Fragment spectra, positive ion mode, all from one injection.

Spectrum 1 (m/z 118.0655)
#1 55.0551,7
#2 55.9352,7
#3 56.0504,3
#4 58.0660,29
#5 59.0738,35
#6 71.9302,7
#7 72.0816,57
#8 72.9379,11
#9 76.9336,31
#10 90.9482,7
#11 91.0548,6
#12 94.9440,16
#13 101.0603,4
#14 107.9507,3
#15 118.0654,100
The ion is C8H8N+. This scan alone may not settle the call. It comes off at 48 s.

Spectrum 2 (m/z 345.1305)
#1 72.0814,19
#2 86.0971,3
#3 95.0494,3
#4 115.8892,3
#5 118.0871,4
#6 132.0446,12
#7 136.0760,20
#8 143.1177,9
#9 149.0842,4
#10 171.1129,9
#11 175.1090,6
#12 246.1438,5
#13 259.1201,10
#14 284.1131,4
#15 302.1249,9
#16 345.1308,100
Losses from the precursor: HNCO to 302.1249. Low-mass fragments fit 171.1129 C8H15N2O2+, 136.0760 C8H10NO+, 118.0871 C5H12NO2+, 95.0494 C6H7O+, 86.0971 C5H12N+, 72.0814 C4H10N+. Commonly read as 136.0760 (tyrosine immonium), though other structures fit. Ranked ion formulas (unconfirmed): C15H17N6O4+ (score 0.10, explains 79%). It comes off at 50 s.

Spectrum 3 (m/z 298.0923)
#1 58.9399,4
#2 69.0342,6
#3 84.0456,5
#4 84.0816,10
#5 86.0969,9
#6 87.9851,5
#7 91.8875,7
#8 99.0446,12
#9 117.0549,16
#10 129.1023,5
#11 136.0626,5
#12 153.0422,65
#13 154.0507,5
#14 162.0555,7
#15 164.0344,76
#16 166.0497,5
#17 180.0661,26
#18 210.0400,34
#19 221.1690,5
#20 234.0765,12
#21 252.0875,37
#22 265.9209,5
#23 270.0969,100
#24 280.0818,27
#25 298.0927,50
Likely formula C13H15NO7 ([M+H]+, ion C13H16NO7+). It comes off at 63 s.
Annotated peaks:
  69.0342 C4H5O+
  84.0816 C5H10N+
  86.0969 C5H12N+
  99.0446 C5H7O2+
  117.0549 C5H9O3+
  153.0422 C7H7NO3+•
  154.0507 C7H8NO3+
  162.0555 C9H8NO2+
  164.0344 C8H6NO3+
  166.0497 C8H8NO3+
  180.0661 C9H10NO3+
  210.0400 C9H8NO5+
  234.0765 C12H12NO4+
  252.0875 C12H14NO5+
  270.0969 C12H16NO6+
  280.0818 C13H14NO6+
  298.0927 C13H16NO7+ (precursor)

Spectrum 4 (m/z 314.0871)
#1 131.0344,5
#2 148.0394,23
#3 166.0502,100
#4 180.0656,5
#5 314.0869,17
[M+H]+ of C13H15NO8; a weak lead is CC(O)(CC(Nc1cc(C(=O)O)ccc1O)C(=O)O)C(=O)O or something close to it. Likely class: Carboxylic acids and derivatives. It comes off at 142 s.
Annotated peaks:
  131.0344 C5H7O4+
  148.0394 C8H6NO2+
  166.0502 C8H8NO3+
  180.0656 C9H10NO3+
  314.0869 C13H16NO8+ (precursor)
Structure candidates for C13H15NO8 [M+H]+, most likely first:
  CC(O)(CC(Nc1cc(C(=O)O)ccc1O)C(=O)O)C(=O)O (37%)
  none of these (63%)

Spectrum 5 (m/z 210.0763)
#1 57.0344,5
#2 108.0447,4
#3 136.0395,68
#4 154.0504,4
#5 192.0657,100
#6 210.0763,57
Likely 2-hydroxy-5-(propanoylamino)benzoic acid, CCC(=O)Nc1ccc(O)c(C(=O)O)c1 (C10H11NO4, [M+H]+). Likely class: Benzene and substituted derivatives. It comes off at 144 s.
Annotated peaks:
  57.0344 C3H5O+
  108.0447 C6H6NO+
  136.0395 C7H6NO2+
  154.0504 C7H8NO3+ (piece *Nc1ccc(O)c(C(=O)O)c1)
  192.0657 C10H10NO3+
  210.0763 C10H12NO4+ (precursor)
Structure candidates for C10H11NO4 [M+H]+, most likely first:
  2-hydroxy-5-(propanoylamino)benzoic acid, CCC(=O)Nc1ccc(O)c(C(=O)O)c1 (75%)
  5-amino-2-hydroxy-3-propanoylbenzoic acid, CCC(=O)c1cc(N)cc(C(=O)O)c1O (5%)
  none of these (20%)

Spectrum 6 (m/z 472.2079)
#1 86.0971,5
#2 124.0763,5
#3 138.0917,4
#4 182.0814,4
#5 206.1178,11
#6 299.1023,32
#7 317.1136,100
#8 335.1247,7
Best ion formula, uncertain: C24H30N3O7+. It comes off at 174 s.
Annotated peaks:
  86.0971 C5H12N+
  124.0763 C7H10NO+
  138.0917 C8H12NO+
  182.0814 C9H12NO3+
  206.1178 C12H16NO2+
  317.1136 C16H17N2O5+
  335.1247 C16H19N2O6+

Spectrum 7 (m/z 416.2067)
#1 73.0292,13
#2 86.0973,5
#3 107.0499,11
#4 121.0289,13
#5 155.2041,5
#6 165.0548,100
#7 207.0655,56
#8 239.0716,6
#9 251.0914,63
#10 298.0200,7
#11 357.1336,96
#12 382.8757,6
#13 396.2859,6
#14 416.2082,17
Best ion formula, uncertain: C23H30NO6+. It comes off at 196 s.
Annotated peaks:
  73.0292 C3H5O2+
  86.0973 C5H12N+
  107.0499 C7H7O+
  121.0289 C7H5O2+
  165.0548 C9H9O3+
  207.0655 C11H11O4+
  239.0716 C15H11O3+
  251.0914 C13H15O5+
  357.1336 C20H21O6+
  416.2082 C23H30NO6+ (precursor)

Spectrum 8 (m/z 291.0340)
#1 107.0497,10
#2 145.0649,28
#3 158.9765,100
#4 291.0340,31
Best ion formula, uncertain: C16H13Cl2O+. It comes off at 236 s.
Annotated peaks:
  107.0497 C7H7O+
  145.0649 C10H9O+
  158.9765 C7H5Cl2+
  291.0340 C16H13Cl2O+ (precursor)

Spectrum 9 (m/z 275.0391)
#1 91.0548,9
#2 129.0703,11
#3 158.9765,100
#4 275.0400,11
Best ion formula, uncertain: C16H13Cl2+. It comes off at 263 s.
Annotated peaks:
  91.0548 C7H7+
  129.0703 C10H9+
  158.9765 C7H5Cl2+
  275.0400 C16H13Cl2+ (precursor)

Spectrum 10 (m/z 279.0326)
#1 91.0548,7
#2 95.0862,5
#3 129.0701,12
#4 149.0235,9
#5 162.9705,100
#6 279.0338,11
Ranked ion formulas (unconfirmed): C13H11O5S+ (score 0.79, explains 63%). Top candidate: [M+H]+ of C13H10O5S. Under C13H11O5S+: main product ions: 162.9705 C4H3O5S+, 149.0235 C8H5O3+, 129.0701 C10H9+, 91.0548 C7H7+. It comes off at 268 s.

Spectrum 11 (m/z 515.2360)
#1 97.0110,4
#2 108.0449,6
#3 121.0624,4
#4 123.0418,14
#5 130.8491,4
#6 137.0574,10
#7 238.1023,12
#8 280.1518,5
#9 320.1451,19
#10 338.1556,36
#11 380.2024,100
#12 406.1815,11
Likely formula C31H31FN2O4 ([M+H]+, ion C31H32FN2O4+). It comes off at 325 s.
Annotated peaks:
  238.1023 C16H13FN+
Structure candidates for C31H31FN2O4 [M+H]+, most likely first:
  CC(C)c1c(C(=O)Nc2ccc(O)cc2)c(-c2ccccc2)c(-c2ccc(F)cc2)n1CCCCC(=O)O (in silico) (16%)
  none of these (84%)

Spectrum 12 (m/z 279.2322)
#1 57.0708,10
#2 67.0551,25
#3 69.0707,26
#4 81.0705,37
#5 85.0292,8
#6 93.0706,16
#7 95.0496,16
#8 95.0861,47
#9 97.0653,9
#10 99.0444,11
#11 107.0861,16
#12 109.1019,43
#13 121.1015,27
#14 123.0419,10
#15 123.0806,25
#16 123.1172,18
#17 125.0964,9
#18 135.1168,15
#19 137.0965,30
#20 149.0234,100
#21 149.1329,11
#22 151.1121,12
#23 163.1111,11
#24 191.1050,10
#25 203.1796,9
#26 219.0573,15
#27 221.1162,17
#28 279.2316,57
The ion is C18H31O2+. It comes off at 408 s.
Annotated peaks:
  57.0708 C4H9+
  67.0551 C5H7+
  69.0707 C5H9+
  81.0705 C6H9+
  85.0292 C4H5O2+
  93.0706 C7H9+
  95.0496 C6H7O+
  95.0861 C7H11+
  97.0653 C6H9O+
  99.0444 C5H7O2+
  107.0861 C8H11+
  109.1019 C8H13+
  121.1015 C9H13+
  123.0806 C8H11O+
  123.1172 C9H15+
  125.0964 C8H13O+
  135.1168 C10H15+
  137.0965 C9H13O+
  149.1329 C11H17+
  151.1121 C10H15O+
  203.1796 C15H23+
  279.2316 C18H31O2+ (precursor)

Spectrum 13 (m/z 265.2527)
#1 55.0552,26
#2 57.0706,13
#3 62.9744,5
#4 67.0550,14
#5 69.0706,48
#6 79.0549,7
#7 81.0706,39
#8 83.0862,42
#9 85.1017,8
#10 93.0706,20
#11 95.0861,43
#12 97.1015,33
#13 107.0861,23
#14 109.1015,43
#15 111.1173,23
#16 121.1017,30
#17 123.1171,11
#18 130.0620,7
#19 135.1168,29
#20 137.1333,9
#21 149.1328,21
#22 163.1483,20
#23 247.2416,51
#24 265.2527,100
The ion is C18H33O+. Likely class: Fatty Acyls. It comes off at 413 s.
Annotated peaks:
  55.0552 C4H7+
  57.0706 C4H9+
  67.0550 C5H7+
  69.0706 C5H9+
  79.0549 C6H7+
  81.0706 C6H9+
  83.0862 C6H11+
  85.1017 C6H13+
  93.0706 C7H9+
  95.0861 C7H11+
  97.1015 C7H13+
  107.0861 C8H11+
  109.1015 C8H13+
  111.1173 C8H15+
  121.1017 C9H13+
  123.1171 C9H15+
  135.1168 C10H15+
  137.1333 C10H17+
  149.1328 C11H17+
  163.1483 C12H19+
  265.2527 C18H33O+ (precursor)

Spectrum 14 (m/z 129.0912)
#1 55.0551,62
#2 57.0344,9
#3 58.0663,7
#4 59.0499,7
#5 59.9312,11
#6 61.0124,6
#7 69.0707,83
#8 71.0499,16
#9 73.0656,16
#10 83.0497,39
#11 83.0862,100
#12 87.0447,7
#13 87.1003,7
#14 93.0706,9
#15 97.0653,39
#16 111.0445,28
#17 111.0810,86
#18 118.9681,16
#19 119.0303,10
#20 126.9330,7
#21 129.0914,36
Likely formula C7H12O2 ([M+H]+, ion C7H13O2+). It comes off at 425 s.
Annotated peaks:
  55.0551 C4H7+
  57.0344 C3H5O+
  59.0499 C3H7O+
  69.0707 C5H9+
  71.0499 C4H7O+
  73.0656 C4H9O+
  83.0497 C5H7O+
  83.0862 C6H11+
  87.0447 C4H7O2+
  93.0706 C7H9+
  97.0653 C6H9O+
  111.0810 C7H11O+
  129.0914 C7H13O2+ (precursor)

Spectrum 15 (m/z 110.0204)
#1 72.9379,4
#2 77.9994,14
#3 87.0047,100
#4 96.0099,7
Likely magnesium adduct ion: MgC2H4N3O+. This scan alone may not settle the call. It comes off at 455 s.

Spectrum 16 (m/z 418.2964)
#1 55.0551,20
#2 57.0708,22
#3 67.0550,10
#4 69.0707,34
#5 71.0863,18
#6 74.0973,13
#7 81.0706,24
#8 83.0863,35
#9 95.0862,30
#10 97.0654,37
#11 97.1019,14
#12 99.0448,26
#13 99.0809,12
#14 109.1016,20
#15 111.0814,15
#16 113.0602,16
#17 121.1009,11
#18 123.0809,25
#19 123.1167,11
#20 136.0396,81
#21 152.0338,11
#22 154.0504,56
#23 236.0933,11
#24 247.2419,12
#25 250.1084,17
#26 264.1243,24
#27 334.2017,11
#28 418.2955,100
Tentatively the lipid FA 18:1 amide of 5-aminosalicylic acid (C25H39NO4, [M+H]+). It comes off at 489 s.
Annotated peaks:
  55.0551 C4H7+
  57.0708 C4H9+
  67.0550 C5H7+
  69.0707 C5H9+
  71.0863 C5H11+
  74.0973 C4H12N+
  81.0706 C6H9+
  83.0863 C6H11+
  95.0862 C7H11+
  97.0654 C6H9O+
  97.1019 C7H13+
  99.0448 C5H7O2+
  99.0809 C6H11O+
  109.1016 C8H13+
  111.0814 C7H11O+
  113.0602 C6H9O2+
  121.1009 C9H13+
  123.0809 C8H11O+
  123.1167 C9H15+
  136.0396 C7H6NO2+
  152.0338 C7H6NO3+
  154.0504 C7H8NO3+
  236.0933 C12H14NO4+
  247.2419 C18H31+
  250.1084 C13H16NO4+
  264.1243 C14H18NO4+
  334.2017 C19H28NO4+
  418.2955 C25H40NO4+ (precursor)

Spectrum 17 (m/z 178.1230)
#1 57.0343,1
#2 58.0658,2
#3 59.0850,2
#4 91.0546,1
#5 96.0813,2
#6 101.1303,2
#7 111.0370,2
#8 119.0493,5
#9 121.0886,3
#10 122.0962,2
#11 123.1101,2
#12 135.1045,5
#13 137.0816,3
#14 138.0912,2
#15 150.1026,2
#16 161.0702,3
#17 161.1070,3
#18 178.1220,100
Likely formula C11H15NO ([M+H]+, ion C11H16NO+). It comes off at 707 s.
Annotated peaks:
  57.0343 C3H5O+
  58.0658 C3H8N+
  59.0850 C4H11+
  91.0546 C7H7+
  96.0813 C6H10N+
  119.0493 C8H7O+
  121.0886 C8H11N+•
  122.0962 C8H12N+
  135.1045 C9H13N+•
  138.0912 C8H12NO+
  178.1220 C11H16NO+ (precursor)

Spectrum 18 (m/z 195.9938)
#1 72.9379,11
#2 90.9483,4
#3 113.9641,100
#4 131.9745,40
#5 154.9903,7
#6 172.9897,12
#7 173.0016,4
Likely inorganic or metal-containing ion. It comes off at 724 s.

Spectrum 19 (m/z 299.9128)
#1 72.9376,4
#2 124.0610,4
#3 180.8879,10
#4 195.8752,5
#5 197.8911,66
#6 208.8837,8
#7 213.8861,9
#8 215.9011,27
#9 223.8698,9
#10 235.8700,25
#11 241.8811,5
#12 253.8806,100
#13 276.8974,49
Likely inorganic or metal-containing ion. It comes off at 727 s.

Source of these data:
Sample origin: Homo sapiens
Mass spectrometer: Q Exactive
Preparation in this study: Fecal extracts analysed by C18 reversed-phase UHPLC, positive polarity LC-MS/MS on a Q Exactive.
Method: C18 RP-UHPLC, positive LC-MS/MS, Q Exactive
Material: feces
Time: day 03
Study: SEED - Hyperbaric Follow-Up Nov 2020
